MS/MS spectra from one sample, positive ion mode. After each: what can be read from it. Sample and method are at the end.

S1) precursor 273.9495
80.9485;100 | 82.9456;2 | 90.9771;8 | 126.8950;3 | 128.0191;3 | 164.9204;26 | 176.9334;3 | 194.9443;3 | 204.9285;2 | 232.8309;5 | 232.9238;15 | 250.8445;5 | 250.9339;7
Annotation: Reads as inorganic or metal-containing ion. (p = 0.80). Eluted at 0.6 min.

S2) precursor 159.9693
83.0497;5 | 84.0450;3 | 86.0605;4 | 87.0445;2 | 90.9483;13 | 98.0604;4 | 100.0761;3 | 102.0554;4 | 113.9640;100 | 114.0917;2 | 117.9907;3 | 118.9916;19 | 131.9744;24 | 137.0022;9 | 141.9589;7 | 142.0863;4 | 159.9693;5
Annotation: Reads as inorganic or metal-containing ion. (p = 0.80). Eluted at 0.6 min.

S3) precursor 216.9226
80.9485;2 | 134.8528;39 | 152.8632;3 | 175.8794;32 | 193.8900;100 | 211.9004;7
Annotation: Reads as inorganic or metal-containing ion. (p = 0.80). Eluted at 0.6 min.

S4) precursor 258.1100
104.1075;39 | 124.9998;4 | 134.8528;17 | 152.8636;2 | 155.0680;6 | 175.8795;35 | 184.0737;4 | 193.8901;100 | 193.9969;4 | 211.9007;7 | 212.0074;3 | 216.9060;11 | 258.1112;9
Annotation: Composition C8H21NO6P+; not identified further. Much of the strong signal is not assigned to this ion. Eluted at 0.6 min.

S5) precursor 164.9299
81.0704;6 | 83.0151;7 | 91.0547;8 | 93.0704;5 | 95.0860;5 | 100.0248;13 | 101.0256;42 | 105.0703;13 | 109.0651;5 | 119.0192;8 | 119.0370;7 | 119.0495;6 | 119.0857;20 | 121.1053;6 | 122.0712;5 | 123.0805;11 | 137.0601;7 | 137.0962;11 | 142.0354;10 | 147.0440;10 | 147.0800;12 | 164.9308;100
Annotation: No formula scored well. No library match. Eluted at 0.6 min.

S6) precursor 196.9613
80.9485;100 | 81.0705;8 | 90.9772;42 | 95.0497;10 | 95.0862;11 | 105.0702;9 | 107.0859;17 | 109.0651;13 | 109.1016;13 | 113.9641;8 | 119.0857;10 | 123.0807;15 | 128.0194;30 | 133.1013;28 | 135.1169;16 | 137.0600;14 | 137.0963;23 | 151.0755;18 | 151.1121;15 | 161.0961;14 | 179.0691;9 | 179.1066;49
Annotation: Reads as inorganic or metal-containing ion. This scan alone may not settle the call. (p = 0.78). Eluted at 0.6 min.

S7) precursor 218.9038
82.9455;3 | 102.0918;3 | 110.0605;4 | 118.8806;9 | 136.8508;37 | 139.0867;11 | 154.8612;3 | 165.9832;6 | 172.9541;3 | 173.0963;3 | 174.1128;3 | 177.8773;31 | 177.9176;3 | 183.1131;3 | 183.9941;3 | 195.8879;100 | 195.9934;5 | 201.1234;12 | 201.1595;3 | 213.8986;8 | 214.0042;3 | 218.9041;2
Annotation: Reads as inorganic or metal-containing ion. (p = 0.80). Eluted at 0.7 min.

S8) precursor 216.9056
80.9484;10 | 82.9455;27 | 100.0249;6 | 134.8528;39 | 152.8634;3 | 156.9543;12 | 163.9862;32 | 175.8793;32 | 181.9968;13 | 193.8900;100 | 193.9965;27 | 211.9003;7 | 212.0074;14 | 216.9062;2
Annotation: Reads as inorganic or metal-containing ion. (p = 0.80). Eluted at 0.7 min.

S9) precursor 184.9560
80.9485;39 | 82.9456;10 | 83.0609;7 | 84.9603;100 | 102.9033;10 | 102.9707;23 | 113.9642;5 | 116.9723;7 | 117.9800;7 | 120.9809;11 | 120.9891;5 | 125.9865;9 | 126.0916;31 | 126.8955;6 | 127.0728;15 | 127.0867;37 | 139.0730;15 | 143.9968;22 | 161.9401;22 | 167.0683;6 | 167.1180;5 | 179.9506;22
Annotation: Reads as inorganic or metal-containing ion. (p = 0.80). Eluted at 0.7 min.

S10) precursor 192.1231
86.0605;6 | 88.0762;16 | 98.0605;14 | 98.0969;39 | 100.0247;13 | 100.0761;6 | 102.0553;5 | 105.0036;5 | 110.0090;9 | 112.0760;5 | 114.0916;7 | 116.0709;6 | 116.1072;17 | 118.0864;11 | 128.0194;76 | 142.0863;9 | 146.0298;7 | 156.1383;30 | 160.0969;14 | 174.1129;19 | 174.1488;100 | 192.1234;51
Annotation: Tentative composition C8H18NO4+. Eluted at 0.7 min.

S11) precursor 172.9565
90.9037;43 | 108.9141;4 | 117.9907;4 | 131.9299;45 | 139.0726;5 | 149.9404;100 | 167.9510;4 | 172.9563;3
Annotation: Reads as inorganic or metal-containing ion. (p = 0.80). Eluted at 0.7 min.

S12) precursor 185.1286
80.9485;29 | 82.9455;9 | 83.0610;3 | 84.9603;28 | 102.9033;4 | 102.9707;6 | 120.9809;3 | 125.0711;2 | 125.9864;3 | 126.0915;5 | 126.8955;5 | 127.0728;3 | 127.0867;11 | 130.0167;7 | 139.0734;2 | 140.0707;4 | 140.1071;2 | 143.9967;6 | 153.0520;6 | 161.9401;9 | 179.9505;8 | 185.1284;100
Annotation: Tentative composition C9H17N2O2+. This spectrum alone may not be enough to confirm it. Eluted at 0.7 min.

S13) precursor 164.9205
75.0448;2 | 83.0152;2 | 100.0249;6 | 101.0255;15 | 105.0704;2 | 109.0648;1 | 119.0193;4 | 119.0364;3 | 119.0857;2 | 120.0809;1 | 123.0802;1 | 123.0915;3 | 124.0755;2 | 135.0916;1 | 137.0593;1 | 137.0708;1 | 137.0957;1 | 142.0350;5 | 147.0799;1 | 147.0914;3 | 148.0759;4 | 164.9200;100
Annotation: No formula scored well. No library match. Eluted at 0.7 min.

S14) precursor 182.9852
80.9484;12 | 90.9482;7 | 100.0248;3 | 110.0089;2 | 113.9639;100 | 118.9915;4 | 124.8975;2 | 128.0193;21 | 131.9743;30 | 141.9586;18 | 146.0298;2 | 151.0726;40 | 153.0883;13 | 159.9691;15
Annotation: Reads as inorganic or metal-containing ion. (p = 0.80). Eluted at 0.7 min.

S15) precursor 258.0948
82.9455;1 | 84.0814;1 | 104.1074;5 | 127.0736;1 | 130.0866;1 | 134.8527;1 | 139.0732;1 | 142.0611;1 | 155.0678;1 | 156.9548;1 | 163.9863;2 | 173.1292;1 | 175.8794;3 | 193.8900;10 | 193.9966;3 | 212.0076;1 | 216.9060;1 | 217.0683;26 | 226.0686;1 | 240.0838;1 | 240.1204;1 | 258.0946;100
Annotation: [M+Na]+ of C9H17NO6; probably Methyl 2-acetamido-2-deoxy-glucopyranoside, COC1OC(CO)C(O)C(O)C1NC(C)=O or a near isomer. This ion alone may not settle the call. (p = 0.72). Eluted at 0.8 min.
Peak assignments: m/z 84.0814 C5H10N+ (loss of C4H7NaO6) | m/z 104.1074 C5H14NO+ (loss of C4H3NaO5) | m/z 217.0683 C7H14NaO6+ (loss of C2H3N) | m/z 226.0686 C8H13NNaO5+ (loss of CH4O) | m/z 240.0838 C9H15NNaO5+ (loss of H2O) | m/z 258.0946 C9H17NNaO6+ precursor

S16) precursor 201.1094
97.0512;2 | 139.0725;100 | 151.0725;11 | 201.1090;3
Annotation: Tentative composition C6H13N6O2+. This scan alone may not settle the call. (p = 0.80). Eluted at 0.8 min.
Candidates for C6H12N6O2 [M+H]+, with the chance of each: COCNc1nc(N)nc(NCO)n1 0.30 | none of these 0.70

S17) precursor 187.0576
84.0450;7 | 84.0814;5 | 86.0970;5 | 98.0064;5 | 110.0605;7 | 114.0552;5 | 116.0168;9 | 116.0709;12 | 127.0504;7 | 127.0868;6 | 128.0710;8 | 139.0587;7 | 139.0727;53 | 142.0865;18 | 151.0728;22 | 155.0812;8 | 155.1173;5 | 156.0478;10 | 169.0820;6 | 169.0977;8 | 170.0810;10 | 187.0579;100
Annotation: By mass alone: 127.0504 C5H7N2O2+, 114.0552 C5H8NO2+, 110.0605 C6H8NO+. No formula scored well. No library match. Eluted at 0.8 min.

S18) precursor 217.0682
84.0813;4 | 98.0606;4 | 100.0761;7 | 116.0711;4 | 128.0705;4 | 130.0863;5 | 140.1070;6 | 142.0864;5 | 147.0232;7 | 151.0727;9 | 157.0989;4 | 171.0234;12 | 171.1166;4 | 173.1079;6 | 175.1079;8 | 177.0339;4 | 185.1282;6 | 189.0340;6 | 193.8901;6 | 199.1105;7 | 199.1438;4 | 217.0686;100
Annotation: By mass alone: 98.0606 C5H8NO+. No formula scored well. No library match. Eluted at 0.9 min.

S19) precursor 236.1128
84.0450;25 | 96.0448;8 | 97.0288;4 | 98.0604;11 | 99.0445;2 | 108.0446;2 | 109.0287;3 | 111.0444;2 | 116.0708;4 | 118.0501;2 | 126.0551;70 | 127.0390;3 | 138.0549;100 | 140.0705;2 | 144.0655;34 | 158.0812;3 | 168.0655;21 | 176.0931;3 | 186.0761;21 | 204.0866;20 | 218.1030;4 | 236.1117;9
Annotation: [M+H]+ of C9H17NO6; probably Methyl 2-acetamido-2-deoxy-glucopyranoside, COC1OC(CO)C(O)C(O)C1NC(C)=O or a near isomer. Class: Organooxygen compounds. (p = 0.78). Eluted at 0.9 min.
Peak assignments: m/z 84.0450 C4H6NO+ (loss of C5H12O5) | m/z 96.0448 C5H6NO+ (loss of C4H12O5) | m/z 98.0604 C5H8NO+ (loss of C4H10O5) | m/z 126.0551 C6H8NO2+ (loss of C3H10O4) | m/z 138.0549 C7H8NO2+ (loss of C2H10O4) | m/z 144.0655 C6H10NO3+ (loss of C3H8O3) | m/z 168.0655 C8H10NO3+ (loss of CH8O3) | m/z 186.0761 C8H12NO4+ (loss of CH6O2) | m/z 204.0866 C8H14NO5+ (loss of CH4O) | m/z 218.1030 C9H16NO5+ (loss of H2O) | m/z 236.1117 C9H18NO6+ precursor

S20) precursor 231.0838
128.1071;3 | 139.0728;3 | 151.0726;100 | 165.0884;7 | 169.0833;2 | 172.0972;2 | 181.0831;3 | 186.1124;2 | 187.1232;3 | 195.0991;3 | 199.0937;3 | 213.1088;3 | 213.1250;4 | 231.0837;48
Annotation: Tentative composition C8H16NaO6+. This spectrum alone may not be enough to confirm it. (p = 0.75). Eluted at 1.0 min.
Peak assignments: m/z 151.0726 C7H12NaO2+ (loss of CH4O4) | m/z 231.0837 C8H16NaO6+ precursor

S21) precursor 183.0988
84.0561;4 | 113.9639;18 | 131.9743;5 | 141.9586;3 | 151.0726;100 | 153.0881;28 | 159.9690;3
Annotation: Tentative composition C6H11N6O+. Possibly formed in the source. (p = 0.85). Eluted at 1.0 min.

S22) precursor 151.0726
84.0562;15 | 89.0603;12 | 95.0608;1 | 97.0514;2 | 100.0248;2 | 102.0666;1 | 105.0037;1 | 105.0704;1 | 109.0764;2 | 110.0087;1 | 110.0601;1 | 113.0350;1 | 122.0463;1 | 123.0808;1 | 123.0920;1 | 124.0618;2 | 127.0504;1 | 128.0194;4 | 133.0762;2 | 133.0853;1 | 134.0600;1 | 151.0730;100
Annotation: Tentative composition C5H7N6+. Possibly formed in the source. Eluted at 1.0 min.

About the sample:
Source given for the study: environmental samples
MS platform: Q Exactive
Study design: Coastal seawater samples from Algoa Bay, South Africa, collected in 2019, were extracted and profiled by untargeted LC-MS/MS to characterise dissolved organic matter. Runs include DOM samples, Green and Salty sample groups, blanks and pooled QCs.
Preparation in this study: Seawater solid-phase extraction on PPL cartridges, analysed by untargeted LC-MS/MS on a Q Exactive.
Extract: PPL solid-phase extraction
Material: coastal sea water DOM
Project: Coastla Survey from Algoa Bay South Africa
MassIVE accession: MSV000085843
